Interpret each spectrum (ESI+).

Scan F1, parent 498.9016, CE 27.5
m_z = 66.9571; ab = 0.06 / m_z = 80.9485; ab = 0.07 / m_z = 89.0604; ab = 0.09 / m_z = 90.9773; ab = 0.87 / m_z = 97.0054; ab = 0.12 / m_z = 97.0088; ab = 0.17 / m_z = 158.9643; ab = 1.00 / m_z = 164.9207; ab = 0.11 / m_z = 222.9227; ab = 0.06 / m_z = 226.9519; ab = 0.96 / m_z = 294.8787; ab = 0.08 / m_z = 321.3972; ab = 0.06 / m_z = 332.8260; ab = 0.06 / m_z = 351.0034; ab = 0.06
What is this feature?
Reads as salt cluster ion (C7H3O10F6Na6+). It comes off at 310 s.

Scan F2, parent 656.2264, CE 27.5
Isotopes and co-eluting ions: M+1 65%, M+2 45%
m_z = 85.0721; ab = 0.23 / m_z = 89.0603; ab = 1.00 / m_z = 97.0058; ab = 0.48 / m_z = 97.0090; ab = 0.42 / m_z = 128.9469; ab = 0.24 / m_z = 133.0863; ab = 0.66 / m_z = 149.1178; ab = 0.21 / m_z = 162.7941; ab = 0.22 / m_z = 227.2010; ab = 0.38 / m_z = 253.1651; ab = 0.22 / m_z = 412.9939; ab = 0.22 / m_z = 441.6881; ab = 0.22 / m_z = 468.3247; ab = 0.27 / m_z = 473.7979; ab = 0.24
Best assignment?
Fragments with one fitting formula: 149.1178 C7H17O3+, 133.0863 C6H13O3+, 89.0603 C4H9O2+. Formula: undetermined. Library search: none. It comes off at 310 s.

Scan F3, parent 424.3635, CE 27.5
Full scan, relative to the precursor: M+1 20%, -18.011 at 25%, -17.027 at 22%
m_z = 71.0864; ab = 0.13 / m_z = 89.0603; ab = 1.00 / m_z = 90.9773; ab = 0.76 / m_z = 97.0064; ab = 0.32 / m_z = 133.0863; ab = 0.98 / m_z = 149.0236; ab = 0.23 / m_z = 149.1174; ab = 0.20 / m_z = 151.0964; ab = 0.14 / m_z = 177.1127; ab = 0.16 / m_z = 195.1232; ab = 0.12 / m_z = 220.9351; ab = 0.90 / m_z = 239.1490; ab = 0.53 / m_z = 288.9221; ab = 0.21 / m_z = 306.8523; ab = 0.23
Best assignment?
Tentatively Laureth-5, CCCCCCCCCCCCOCCOCCOCCOCCOCCO or a related isomer (C22H46O6, [M+NH4]+). It comes off at 311 s.
Peaks: 71.0864: C5H11+; 149.1174: C7H17O3+; 151.0964: C6H15O4+; 195.1232: C8H19O5+; 239.1490: C10H23O6+ loss of C12H27N
Possible structures for C22H46O6 [M+NH4]+ (probability): Laureth-5, CCCCCCCCCCCCOCCOCCOCCOCCOCCO (0.58); CCCCCCCCCCC(C)OCCOCCOCCOCCOCCO (0.11); none of these (0.31)

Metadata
Organism or sample type: Homo sapiens
Instrument: Thermo Q Exactive Orbitrap
Strain: TERT-hWA
Material: Adipocyte spheroids
Extract: hexane phase
Treatment: adipogenic differentiation cocktail
Method: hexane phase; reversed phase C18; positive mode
Time: day 12
Data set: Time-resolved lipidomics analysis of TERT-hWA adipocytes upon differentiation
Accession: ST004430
